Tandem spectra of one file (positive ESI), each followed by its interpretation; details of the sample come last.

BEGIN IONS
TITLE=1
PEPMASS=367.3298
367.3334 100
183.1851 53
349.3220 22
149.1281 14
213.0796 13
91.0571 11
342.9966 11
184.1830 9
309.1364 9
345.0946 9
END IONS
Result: Tentative composition C22H43N2O2+. A better scan would help confirm this. Observed at 5.1 min.

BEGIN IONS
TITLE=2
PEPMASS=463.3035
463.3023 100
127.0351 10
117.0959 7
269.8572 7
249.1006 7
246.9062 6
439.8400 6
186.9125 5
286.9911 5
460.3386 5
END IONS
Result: Ion formula C25H44NaO6+; adduct and structure open. Another ion of the same compound would help confirm this. Observed at 6.4 min.

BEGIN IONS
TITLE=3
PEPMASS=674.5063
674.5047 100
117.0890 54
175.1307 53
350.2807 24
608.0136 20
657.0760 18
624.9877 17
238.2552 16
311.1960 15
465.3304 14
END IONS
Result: Ion formula C33H72NO12+; adduct and structure open. A better scan would help confirm this. Much of the strong signal is not assigned to this ion. Observed at 5.3 min.

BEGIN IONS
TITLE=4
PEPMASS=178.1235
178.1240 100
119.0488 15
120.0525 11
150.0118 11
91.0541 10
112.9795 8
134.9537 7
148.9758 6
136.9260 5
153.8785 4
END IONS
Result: Neutral losses: C3H9N to 119.0488. By mass alone: 91.0541 C7H7+. Observed at 3.6 min.

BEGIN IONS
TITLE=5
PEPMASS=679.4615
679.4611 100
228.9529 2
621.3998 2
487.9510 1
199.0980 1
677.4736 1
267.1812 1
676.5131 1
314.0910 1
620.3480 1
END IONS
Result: Tentative composition C33H68NaO12+. Another ion of the same compound would help confirm this. Observed at 5.3 min.

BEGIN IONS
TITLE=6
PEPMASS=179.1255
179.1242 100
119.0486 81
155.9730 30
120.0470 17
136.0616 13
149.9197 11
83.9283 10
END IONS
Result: Tentative composition C11H16NO+. The selected precursor is its M+1 isotope peak. Observed at 1.9 min.

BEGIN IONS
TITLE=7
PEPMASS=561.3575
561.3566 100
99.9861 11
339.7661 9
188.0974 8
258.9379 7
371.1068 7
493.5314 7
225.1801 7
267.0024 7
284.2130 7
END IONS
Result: Tentative composition C27H54NaO10+. Another ion of the same compound would help confirm this. Observed at 4.8 min.

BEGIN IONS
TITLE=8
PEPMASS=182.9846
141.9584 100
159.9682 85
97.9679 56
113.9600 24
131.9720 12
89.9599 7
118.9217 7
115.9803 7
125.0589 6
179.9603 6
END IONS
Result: Likely inorganic or metal-containing ion. Observed at 1.2 min.

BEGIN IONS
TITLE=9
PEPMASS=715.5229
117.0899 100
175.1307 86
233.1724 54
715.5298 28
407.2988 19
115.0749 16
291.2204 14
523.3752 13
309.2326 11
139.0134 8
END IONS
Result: Ion formula C36H75O13+; adduct and structure open. A better scan would help confirm this. Observed at 5.5 min.

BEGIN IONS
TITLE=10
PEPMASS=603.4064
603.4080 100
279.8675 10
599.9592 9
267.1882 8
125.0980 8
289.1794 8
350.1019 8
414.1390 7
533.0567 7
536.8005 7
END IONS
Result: Ion formula C30H60NaO10+; adduct and structure open. Another ion of the same compound would help confirm this. Observed at 5.9 min.

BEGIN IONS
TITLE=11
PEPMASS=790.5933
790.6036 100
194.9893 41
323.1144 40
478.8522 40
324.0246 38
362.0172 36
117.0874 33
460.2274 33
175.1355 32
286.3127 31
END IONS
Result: Tentative composition C39H84NO14+. A better scan would help confirm this. Observed at 5.8 min.

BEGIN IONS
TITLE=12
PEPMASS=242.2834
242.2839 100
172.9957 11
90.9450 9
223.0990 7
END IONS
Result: Tentative composition C16H36N+. Observed at 6.2 min.

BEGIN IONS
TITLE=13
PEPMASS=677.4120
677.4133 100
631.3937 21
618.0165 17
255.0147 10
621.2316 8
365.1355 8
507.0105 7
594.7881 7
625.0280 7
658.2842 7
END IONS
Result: Tentative composition C34H61O13+. A better scan would help confirm this. Observed at 6.2 min.

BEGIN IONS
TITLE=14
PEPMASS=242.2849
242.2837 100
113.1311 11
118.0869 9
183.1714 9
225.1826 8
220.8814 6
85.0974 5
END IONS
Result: Ion formula C16H36N+; adduct and structure open. Observed at 5.9 min.

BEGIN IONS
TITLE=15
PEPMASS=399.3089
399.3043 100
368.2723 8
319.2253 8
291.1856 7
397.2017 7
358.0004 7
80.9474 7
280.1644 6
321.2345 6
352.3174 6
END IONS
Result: Tentative composition C21H44NaO5+. Another ion of the same compound would help confirm this. Observed at 6.6 min.

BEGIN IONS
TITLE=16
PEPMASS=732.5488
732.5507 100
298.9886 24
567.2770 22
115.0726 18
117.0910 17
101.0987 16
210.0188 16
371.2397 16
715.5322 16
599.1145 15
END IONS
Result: Tentative composition C36H78NO13+. A better scan would help confirm this. Observed at 5.5 min.

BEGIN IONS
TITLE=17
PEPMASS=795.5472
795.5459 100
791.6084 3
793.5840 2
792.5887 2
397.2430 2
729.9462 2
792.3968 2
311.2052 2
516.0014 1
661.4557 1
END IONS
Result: Tentative composition C39H80NaO14+. Another ion of the same compound would help confirm this. Observed at 5.8 min.

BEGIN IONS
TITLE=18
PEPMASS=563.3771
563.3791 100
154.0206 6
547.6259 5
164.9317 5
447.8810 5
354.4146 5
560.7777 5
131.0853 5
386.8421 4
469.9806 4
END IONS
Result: Tentative composition C27H56NaO10+. Another ion of the same compound would help confirm this. Observed at 4.7 min.

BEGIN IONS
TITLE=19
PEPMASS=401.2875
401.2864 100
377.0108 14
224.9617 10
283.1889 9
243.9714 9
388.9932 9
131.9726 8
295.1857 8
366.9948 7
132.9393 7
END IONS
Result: Ion formula C20H42NaO6+; adduct and structure open. Another ion of the same compound would help confirm this. Observed at 5.7 min.

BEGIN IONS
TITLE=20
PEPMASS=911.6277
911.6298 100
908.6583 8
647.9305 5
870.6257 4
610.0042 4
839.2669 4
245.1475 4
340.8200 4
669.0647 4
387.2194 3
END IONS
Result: Ion formula C45H92NaO16+; adduct and structure open. Another ion of the same compound would help confirm this. Observed at 6.3 min.

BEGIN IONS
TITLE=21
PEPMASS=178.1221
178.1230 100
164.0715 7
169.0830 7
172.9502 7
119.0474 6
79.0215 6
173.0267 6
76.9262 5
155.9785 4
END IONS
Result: Ion formula C11H16NO+; adduct and structure open. A better scan would help confirm this. Observed at 4.7 min.

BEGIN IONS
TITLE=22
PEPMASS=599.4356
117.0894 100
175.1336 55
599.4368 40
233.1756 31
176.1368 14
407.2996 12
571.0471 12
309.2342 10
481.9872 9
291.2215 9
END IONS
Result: Ion formula C30H63O11+; adduct and structure open. Observed at 5.0 min.

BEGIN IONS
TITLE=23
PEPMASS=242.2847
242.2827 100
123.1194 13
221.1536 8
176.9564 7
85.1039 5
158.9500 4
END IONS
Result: Tentative composition C16H36N+. Observed at 5.1 min.

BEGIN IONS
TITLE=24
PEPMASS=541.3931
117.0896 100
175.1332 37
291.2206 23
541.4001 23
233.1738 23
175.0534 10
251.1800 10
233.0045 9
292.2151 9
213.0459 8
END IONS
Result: Tentative composition C27H57O10+. A better scan would help confirm this. Observed at 4.7 min.

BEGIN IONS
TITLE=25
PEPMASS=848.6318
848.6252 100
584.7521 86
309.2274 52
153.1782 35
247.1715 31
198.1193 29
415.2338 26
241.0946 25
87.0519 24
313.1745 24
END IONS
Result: Tentative composition C42H90NO15+. A better scan would help confirm this. Observed at 6.1 min.

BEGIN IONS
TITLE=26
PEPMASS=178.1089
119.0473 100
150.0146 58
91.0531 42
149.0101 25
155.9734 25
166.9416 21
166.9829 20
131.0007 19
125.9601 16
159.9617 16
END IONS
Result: C8H12N5+; most likely C8H11N5 as [M+H]+. No structure assigned. Observed at 2.3 min.

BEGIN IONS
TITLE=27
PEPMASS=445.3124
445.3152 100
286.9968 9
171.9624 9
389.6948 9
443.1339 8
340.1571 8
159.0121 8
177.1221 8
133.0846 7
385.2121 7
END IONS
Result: Tentative composition C22H46NaO7+. Another ion of the same compound would help confirm this. Observed at 5.7 min.

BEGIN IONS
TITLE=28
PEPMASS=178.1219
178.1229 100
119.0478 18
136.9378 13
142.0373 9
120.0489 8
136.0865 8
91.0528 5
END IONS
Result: Ion formula C11H16NO+; adduct and structure open. A better scan would help confirm this. Observed at 5.5 min.

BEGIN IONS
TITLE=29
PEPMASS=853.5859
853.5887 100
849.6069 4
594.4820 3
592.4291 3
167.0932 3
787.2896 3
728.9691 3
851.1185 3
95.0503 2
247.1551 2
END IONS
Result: Tentative composition C42H86NaO15+. Another ion of the same compound would help confirm this. Observed at 6.0 min.

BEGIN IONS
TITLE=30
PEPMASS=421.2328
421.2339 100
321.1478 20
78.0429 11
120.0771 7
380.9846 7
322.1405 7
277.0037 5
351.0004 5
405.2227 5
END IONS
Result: Ion formula C18H39NaO7P+; adduct and structure open. A better scan would help confirm this. Observed at 6.1 min.

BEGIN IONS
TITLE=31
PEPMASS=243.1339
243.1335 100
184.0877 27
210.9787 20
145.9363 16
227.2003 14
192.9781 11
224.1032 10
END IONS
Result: Tentative composition C14H20NaO2+. A better scan would help confirm this. Observed at 5.7 min.

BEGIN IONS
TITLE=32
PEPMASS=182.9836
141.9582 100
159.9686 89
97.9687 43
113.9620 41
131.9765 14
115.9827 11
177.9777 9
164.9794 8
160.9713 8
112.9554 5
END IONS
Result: Likely inorganic or metal-containing ion. Observed at 0.8 min.

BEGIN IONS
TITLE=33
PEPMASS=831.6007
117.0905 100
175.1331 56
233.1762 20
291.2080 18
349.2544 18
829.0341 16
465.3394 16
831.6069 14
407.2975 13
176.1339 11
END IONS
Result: Likely CC(O)COC(C)COC(C)COC(C)COC(C)COC(C)COC(C)COC(C)COC(C)COC(C)COC(C)COC(C)COC(C)COC(C)CO (C42H86O15, [M+H]+). Observed at 6.0 min.
Possible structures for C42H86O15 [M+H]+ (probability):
CC(O)COC(C)COC(C)COC(C)COC(C)COC(C)COC(C)COC(C)COC(C)COC(C)COC(C)COC(C)COC(C)COC(C)CO (0.71)
not listed (0.29)
Annotated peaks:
m/z 117.0905 C6H13O2+
m/z 175.1331 C9H19O3+
m/z 407.2975 C21H43O7+
m/z 465.3394 C24H49O8+
m/z 831.6069 precursor

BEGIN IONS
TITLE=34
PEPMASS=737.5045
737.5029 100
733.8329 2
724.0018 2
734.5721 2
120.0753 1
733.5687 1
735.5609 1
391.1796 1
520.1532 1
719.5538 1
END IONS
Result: Ion formula C36H74NaO13+; adduct and structure open. Another ion of the same compound would help confirm this. Observed at 5.5 min.

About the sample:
Acquired on: maXis
Study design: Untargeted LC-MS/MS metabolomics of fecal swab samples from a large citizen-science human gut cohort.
Run type: blank
Study: AmericanGut3K dataset
